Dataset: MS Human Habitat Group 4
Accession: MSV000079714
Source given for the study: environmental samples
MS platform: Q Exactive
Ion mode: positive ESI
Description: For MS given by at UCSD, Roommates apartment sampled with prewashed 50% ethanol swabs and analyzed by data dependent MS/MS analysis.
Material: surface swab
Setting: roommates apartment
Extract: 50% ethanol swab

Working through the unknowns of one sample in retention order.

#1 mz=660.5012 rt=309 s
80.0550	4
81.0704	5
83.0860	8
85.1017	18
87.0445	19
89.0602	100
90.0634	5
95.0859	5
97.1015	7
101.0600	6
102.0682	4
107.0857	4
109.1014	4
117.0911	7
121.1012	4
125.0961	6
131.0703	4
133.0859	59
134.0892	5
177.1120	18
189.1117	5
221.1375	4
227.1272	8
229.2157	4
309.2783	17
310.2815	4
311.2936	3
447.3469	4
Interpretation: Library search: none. Formula candidates: C36H70NO9+, score 0.20. Small ions: 125.0961 C8H13O+, 117.0911 C6H13O2+, 101.0600 C5H9O2+, 97.1015 C7H13+, 95.0859 C7H11+, 89.0602 C4H9O2+, 87.0445 C4H7O2+, 85.1017 C6H13+, 83.0860 C6H11+. Commonly read as 89.0602 (polyethylene glycol unit), though other structures fit.

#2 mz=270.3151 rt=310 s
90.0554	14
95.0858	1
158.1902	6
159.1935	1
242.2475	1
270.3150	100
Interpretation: Ion formula probably C18H40N+.

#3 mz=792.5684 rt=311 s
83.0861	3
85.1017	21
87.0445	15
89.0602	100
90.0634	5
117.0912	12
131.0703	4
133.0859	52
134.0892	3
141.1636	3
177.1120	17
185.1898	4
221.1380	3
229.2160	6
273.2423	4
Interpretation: [M+NH4]+ of C38H78O15; a weak lead is CCCCCCCCCCOCCOCCOCCOCCOCCOCCOCCOCCOCCOCCOCCOCCOCCOCCO or something close to it.
Peak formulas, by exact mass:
85.1017 C6H13+
87.0445 C4H7O2+
89.0602 C4H9O2+
117.0912 C6H13O2+
177.1120 C8H17O4+
229.2160 C14H29O2+
Ranked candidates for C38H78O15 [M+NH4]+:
CCCCCCCCCCOCCOCCOCCOCCOCCOCCOCCOCCOCCOCCOCCOCCOCCOCCO, p=69%
other, p=31%

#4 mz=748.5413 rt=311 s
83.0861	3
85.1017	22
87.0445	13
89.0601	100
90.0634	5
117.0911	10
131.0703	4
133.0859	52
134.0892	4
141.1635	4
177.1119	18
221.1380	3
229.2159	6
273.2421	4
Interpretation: [M+NH4]+ of C36H74O14; a weak lead is CCCCCCCCCCOCCOCCOCCOCCOCCOCCOCCOCCOCCOCCOCCOCCOCCO or something close to it. Class: Organooxygen compounds.
Peak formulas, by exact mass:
85.1017 C6H13+
87.0445 C4H7O2+
89.0601 C4H9O2+
117.0911 C6H13O2+
177.1119 C8H17O4+
229.2159 C14H29O2+
273.2421 C16H33O3+
Ranked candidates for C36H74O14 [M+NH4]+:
CCCCCCCCCCOCCOCCOCCOCCOCCOCCOCCOCCOCCOCCOCCOCCOCCO, p=58%
other, p=42%

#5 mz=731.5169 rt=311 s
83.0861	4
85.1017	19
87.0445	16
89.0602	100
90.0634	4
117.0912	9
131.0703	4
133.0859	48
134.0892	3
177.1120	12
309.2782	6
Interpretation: Ion formula C36H75O14+; adduct and structure open. Class: Organooxygen compounds. This scan alone may not settle the call.
Peak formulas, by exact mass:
83.0861 C6H11+
85.1017 C6H13+
87.0445 C4H7O2+
89.0602 C4H9O2+
117.0912 C6H13O2+
177.1120 C8H17O4+
309.2782 C20H37O2+

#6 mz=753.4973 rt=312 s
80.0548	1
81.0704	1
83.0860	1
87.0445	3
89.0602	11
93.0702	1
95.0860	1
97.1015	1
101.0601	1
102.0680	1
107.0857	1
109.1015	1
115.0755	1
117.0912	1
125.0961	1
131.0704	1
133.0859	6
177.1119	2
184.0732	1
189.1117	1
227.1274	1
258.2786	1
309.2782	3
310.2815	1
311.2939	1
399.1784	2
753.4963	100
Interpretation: [M+Na]+ of C36H74O14; a weak lead is CCCCCCCCCCOCCOCCOCCOCCOCCOCCOCCOCCOCCOCCOCCOCCOCCO or something close to it. Class: Organooxygen compounds. Another ion of the same compound would help confirm this.
Peak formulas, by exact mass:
81.0704 C6H9+
83.0860 C6H11+
87.0445 C4H7O2+
89.0602 C4H9O2+
93.0702 C7H9+
95.0860 C7H11+
97.1015 C7H13+
101.0601 C5H9O2+
107.0857 C8H11+
109.1015 C8H13+
115.0755 C6H11O2+
117.0912 C6H13O2+
125.0961 C8H13O+
131.0704 C6H11O3+
177.1119 C8H17O4+
189.1117 C9H17O4+
227.1274 C12H19O4+
309.2782 C20H37O2+
311.2939 C20H39O2+
753.4963 C36H74NaO14+ precursor

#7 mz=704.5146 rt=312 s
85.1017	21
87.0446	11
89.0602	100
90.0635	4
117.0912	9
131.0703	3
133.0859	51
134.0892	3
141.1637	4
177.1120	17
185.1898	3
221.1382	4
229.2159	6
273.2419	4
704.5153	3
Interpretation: [M+NH4]+ of C34H70O13; a weak lead is CCCCCCCCCCOCCOCCOCCOCCOCCOCCOCCOCCOCCOCCOCCOCCO or something close to it. Class: Organooxygen compounds.
Peak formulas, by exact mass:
85.1017 C6H13+
87.0446 C4H7O2+
89.0602 C4H9O2+
117.0912 C6H13O2+
177.1120 C8H17O4+
229.2159 C14H29O2+
704.5153 C34H74NO13+ precursor
Ranked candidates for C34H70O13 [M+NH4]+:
CCCCCCCCCCOCCOCCOCCOCCOCCOCCOCCOCCOCCOCCOCCOCCO, p=54%
other, p=46%

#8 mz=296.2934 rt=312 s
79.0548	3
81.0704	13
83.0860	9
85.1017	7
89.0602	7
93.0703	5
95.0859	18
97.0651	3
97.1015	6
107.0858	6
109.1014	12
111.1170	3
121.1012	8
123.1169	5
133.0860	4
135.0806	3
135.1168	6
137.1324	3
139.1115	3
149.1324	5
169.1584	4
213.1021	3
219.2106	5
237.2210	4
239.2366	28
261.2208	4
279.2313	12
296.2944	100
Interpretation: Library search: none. No confident formula. Mass differences fit C3H9N to 237.2210. Small ions: 137.1324 C10H17+, 123.1169 C9H15+, 111.1170 C8H15+, 109.1014 C8H13+, 97.1015 C7H13+, 97.0651 C6H9O+, 95.0859 C7H11+, 93.0703 C7H9+, 89.0602 C4H9O2+, 85.1017 C6H13+, 83.0860 C6H11+, 81.0704 C6H9+, 79.0548 C6H7+. Commonly read as 89.0602 (polyethylene glycol unit), though other structures fit.
